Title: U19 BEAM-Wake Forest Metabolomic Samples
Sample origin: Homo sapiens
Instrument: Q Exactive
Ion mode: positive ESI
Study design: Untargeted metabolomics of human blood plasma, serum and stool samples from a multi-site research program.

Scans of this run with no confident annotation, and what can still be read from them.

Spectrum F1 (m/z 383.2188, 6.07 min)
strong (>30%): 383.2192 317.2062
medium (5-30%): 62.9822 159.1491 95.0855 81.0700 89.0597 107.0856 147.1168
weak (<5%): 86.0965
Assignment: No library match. Ranked ion formulas (unconfirmed): C20H35N2OS2+ 0.15. Fragments with one fitting formula: 159.1491 C8H19N2O+, 147.1168 C11H15+, 107.0856 C8H11+, 95.0855 C7H11+, 89.0597 C4H9O2+, 86.0965 C5H12N+, 81.0700 C6H9+.

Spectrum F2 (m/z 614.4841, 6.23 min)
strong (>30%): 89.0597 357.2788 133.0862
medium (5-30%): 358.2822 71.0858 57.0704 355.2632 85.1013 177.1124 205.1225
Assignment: Tentatively CCCCCCCCCCCCCOCCOCCOCCOCCOCCOCCOCCOCCOCCO or a related isomer (C31H64O10, [M+NH4]+). Class: Organooxygen compounds.
Peak assignments: m/z 205.1225 C13H17O2+; m/z 177.1124 C8H17O4+; m/z 133.0862 C6H13O3+; m/z 89.0597 C4H9O2+; m/z 85.1013 C6H13+; m/z 71.0858 C5H11+; m/z 57.0704 C4H9+
Possible structures for C31H64O10 [M+NH4]+ (probability): CCCCCCCCCCCCCOCCOCCOCCOCCOCCOCCOCCOCCOCCO, p=0.38; something else, p=0.62

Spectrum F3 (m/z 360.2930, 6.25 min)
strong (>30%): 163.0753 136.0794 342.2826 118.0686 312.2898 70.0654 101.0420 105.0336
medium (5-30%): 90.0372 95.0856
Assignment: C20H42NO2S+; most likely C20H41NO2S as [M+H]+. No structure assigned.
Peak assignments: m/z 342.2826 C20H40NOS+ loss of H2O; m/z 312.2898 C19H38NO2+ loss of CH4S; m/z 136.0794 C5H14NOS+; m/z 118.0686 C5H12NS+; m/z 101.0420 C5H9S+; m/z 95.0856 C7H11+; m/z 90.0372 C3H8NS+; m/z 70.0654 C4H8N+

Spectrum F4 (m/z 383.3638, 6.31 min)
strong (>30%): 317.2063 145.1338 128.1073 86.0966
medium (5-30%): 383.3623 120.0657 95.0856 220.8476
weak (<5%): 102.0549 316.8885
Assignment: C23H47N2O2+; most likely C23H46N2O2 as [M+H]+. No structure assigned.
Peak assignments: m/z 383.3623 C23H47N2O2+ precursor; m/z 145.1338 C7H17N2O+; m/z 128.1073 C7H14NO+; m/z 102.0549 C4H8NO2+; m/z 95.0856 C7H11+; m/z 86.0966 C5H12N+
Possible structures for C23H46N2O2 [M+H]+ (probability): CCCCCCCCCCCCCCCC(=O)NCCCCCNC(C)=O (in silico), p=0.19; something else, p=0.81

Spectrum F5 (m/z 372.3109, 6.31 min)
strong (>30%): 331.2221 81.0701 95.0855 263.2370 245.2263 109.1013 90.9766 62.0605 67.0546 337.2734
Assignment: Composition C21H42NO4+; not identified further.
Peak assignments: m/z 337.2734 C21H37O3+ loss of H2O + NH3; m/z 263.2370 C18H31O+ loss of C3H11NO3; m/z 245.2263 C18H29+ loss of C3H13NO4; m/z 109.1013 C8H13+; m/z 95.0855 C7H11+; m/z 81.0701 C6H9+; m/z 67.0546 C5H7+

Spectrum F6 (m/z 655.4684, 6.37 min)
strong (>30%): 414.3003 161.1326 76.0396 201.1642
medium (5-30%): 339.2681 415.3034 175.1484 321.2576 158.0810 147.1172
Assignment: C39H63N2O6+; most likely C39H59NO6 as [M+NH4]+. No structure assigned. Class: Steroids and steroid derivatives.
Peak assignments: m/z 414.3003 C26H40NO3+; m/z 339.2681 C24H35O+; m/z 321.2576 C24H33+; m/z 201.1642 C15H21+; m/z 175.1484 C13H19+; m/z 161.1326 C12H17+; m/z 158.0810 C7H12NO3+; m/z 147.1172 C11H15+; m/z 76.0396 C2H6NO2+
Possible structures for C39H59NO6 [M+NH4]+ (probability): CC(C)Cc1ccc(C(C)C(=O)OC2CCC3(C)C(C2)CC(O)C2C3CCC3(C)C(C(C)CCC(=O)NCC(=O)O)CCC23)cc1 (in silico), p=0.10; CC(C)Cc1ccc(C(C)C(=O)OC2CC3CC(O)CCC3(C)C3CCC4(C)C(C(C)CCC(=O)NCC(=O)O)CCC4C23)cc1 (in silico), p=0.04; something else, p=0.86

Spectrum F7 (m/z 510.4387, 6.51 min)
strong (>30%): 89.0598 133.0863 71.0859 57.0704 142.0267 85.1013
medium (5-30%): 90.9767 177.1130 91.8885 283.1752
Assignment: Tentatively CCCCCCCCCCCCCCCOCCOCCOCCOCCOCCOCCO or a related isomer (C27H56O7, [M+NH4]+). Class: Organooxygen compounds.
Peak assignments: m/z 283.1752 C12H27O7+; m/z 85.1013 C6H13+; m/z 71.0859 C5H11+; m/z 57.0704 C4H9+
Possible structures for C27H56O7 [M+NH4]+ (probability): CCCCCCCCCCCCCCCOCCOCCOCCOCCOCCOCCO, p=0.61; something else, p=0.39

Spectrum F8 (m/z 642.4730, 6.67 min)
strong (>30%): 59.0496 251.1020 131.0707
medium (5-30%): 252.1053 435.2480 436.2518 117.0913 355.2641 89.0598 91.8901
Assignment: Best ion formula, uncertain: C39H64NO6+.
Peak assignments: m/z 355.2641 C24H35O2+; m/z 131.0707 C6H11O3+; m/z 117.0913 C6H13O2+; m/z 59.0496 C3H7O+

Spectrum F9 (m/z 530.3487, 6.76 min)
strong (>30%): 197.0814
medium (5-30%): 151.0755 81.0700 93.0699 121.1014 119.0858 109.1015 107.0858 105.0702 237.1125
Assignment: Best ion formula, uncertain: C31H48NO6+.
Peak assignments: m/z 237.1125 C13H17O4+; m/z 197.0814 C10H13O4+; m/z 151.0755 C9H11O2+; m/z 121.1014 C9H13+; m/z 119.0858 C9H11+; m/z 109.1015 C8H13+; m/z 107.0858 C8H11+; m/z 105.0702 C8H9+; m/z 93.0699 C7H9+; m/z 81.0700 C6H9+

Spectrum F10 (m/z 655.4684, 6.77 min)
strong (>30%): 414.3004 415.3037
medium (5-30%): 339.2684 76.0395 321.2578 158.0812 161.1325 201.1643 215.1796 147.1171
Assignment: C39H63N2O6+; most likely C39H59NO6 as [M+NH4]+. No structure assigned. Class: Steroids and steroid derivatives.
Peak assignments: m/z 414.3004 C26H40NO3+; m/z 339.2684 C24H35O+; m/z 321.2578 C24H33+; m/z 215.1796 C16H23+; m/z 201.1643 C15H21+; m/z 161.1325 C12H17+; m/z 158.0812 C7H12NO3+; m/z 147.1171 C11H15+; m/z 76.0395 C2H6NO2+
Possible structures for C39H59NO6 [M+NH4]+ (probability): CC(C)Cc1ccc(C(C)C(=O)OC2CCC3(C)C(C2)CC(O)C2C3CCC3(C)C(C(C)CCC(=O)NCC(=O)O)CCC23)cc1 (in silico), p=0.10; CC(C)Cc1ccc(C(C)C(=O)OC2CC3CC(O)CCC3(C)C3CCC4(C)C(C(C)CCC(=O)NCC(=O)O)CCC4C23)cc1 (in silico), p=0.04; something else, p=0.86

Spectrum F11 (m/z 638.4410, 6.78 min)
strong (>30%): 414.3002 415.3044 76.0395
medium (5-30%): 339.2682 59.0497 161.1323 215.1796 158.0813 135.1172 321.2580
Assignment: C39H60NO6+; most likely C39H59NO6 as [M+H]+. No structure assigned.
Peak assignments: m/z 414.3002 C26H40NO3+; m/z 339.2682 C24H35O+; m/z 321.2580 C24H33+; m/z 215.1796 C16H23+; m/z 161.1323 C12H17+; m/z 158.0813 C7H12NO3+; m/z 135.1172 C10H15+; m/z 76.0395 C2H6NO2+; m/z 59.0497 C3H7O+
Possible structures for C39H59NO6 [M+H]+ (probability): CC(C)Cc1ccc(C(C)C(=O)OC2CCC3(C)C(C2)CC(O)C2C3CCC3(C)C(C(C)CCC(=O)NCC(=O)O)CCC23)cc1 (in silico), p=0.14; CC(C)Cc1ccc(C(C)C(=O)OC2CC3CC(O)CCC3(C)C3CCC4(C)C(C(C)CCC(=O)NCC(=O)O)CCC4C23)cc1 (in silico), p=0.04; something else, p=0.82

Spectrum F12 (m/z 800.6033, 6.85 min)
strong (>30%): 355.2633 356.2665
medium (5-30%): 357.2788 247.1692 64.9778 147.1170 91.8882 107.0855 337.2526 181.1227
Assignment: Best ion formula, uncertain: C48H82NO8+.
Peak assignments: m/z 357.2788 C24H37O2+; m/z 355.2633 C24H35O2+; m/z 337.2526 C24H33O+; m/z 247.1692 C16H23O2+; m/z 181.1227 C11H17O2+; m/z 147.1170 C11H15+; m/z 107.0855 C8H11+
Possible structures for C48H78O8 [M+NH4]+ (probability): CC(CCC(=O)O)C1CCC2C3C(O)CC4CC(OC(=O)CCC(C)C5CCC6C7C(O)CC8CC(O)CCC8(C)C7CC(O)C56C)CCC4(C)C3CCC12C, p=0.24; CC(CCC(=O)OC1CCC2(C)C(C1)CC(O)C1C2CC(O)C2(C)C(C(C)CCC(=O)O)CCC12)C1CCC2C3CCC4CC(O)CCC4(C)C3CC(O)C12C, p=0.16; CC(CCC(=O)OC1CCC2(C)C(C1)CC(O)C1C2CC(O)C2(C)C(C(C)CCC(=O)O)CCC12)C1CCC2C3C(O)CC4CC(O)CCC4(C)C3CCC12C, p=0.15; something else, p=0.45

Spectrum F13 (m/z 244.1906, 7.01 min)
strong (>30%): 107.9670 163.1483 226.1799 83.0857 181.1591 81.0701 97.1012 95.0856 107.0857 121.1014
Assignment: C13H26NO3+; most likely C13H25NO3 as [M+H]+. No structure assigned.
Peak assignments: m/z 226.1799 C13H24NO2+ loss of H2O; m/z 181.1591 C12H21O+ loss of CH5NO2; m/z 163.1483 C12H19+ loss of CH7NO3; m/z 121.1014 C9H13+ loss of C4H13NO3; m/z 107.0857 C8H11+ loss of C5H15NO3; m/z 97.1012 C7H13+ loss of C6H13NO3; m/z 95.0856 C7H11+ loss of C6H15NO3; m/z 83.0857 C6H11+ loss of C7H15NO3; m/z 81.0701 C6H9+ loss of C7H17NO3
Possible structures for C13H25NO3 [M+H]+ (probability): 13-amino-13-oxotridecanoic acid, NC(=O)CCCCCCCCCCCC(=O)O (in silico), p=0.12; something else, p=0.88

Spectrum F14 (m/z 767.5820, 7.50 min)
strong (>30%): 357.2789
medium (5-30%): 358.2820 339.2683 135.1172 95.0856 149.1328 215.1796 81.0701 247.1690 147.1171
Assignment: Tentatively CC(CCC(=O)OC1CCC2(C)C(CCC3C2CC(O)C2(C)C(C(C)CCC(=O)O)CCC32)C1)C1CCC2C3CCC4CC(O)CCC4(C)C3CC(O)C12C or a related isomer (C48H78O7, [M+H]+). Class: Steroids and steroid derivatives.
Peak assignments: m/z 357.2789 C24H37O2+; m/z 339.2683 C24H35O+; m/z 247.1690 C16H23O2+; m/z 215.1796 C16H23+; m/z 149.1328 C11H17+; m/z 147.1171 C11H15+; m/z 135.1172 C10H15+; m/z 95.0856 C7H11+; m/z 81.0701 C6H9+

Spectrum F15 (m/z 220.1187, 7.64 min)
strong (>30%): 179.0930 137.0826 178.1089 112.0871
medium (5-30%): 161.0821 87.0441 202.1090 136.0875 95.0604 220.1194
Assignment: Best ion formula, uncertain: C10H14N5O+.
Peak assignments: m/z 220.1194 C10H14N5O+ precursor; m/z 202.1090 C10H12N5+ loss of H2O; m/z 179.0930 C8H11N4O+ loss of C2H3N; m/z 178.1089 C8H12N5+ loss of C2H2O; m/z 161.0821 C8H9N4+ loss of C2H5NO; m/z 137.0826 C6H9N4+ loss of C4H5NO; m/z 136.0875 C7H10N3+ loss of C3H4N2O; m/z 112.0871 C5H10N3+ loss of C5H4N2O; m/z 95.0604 C5H7N2+ loss of C5H7N3O
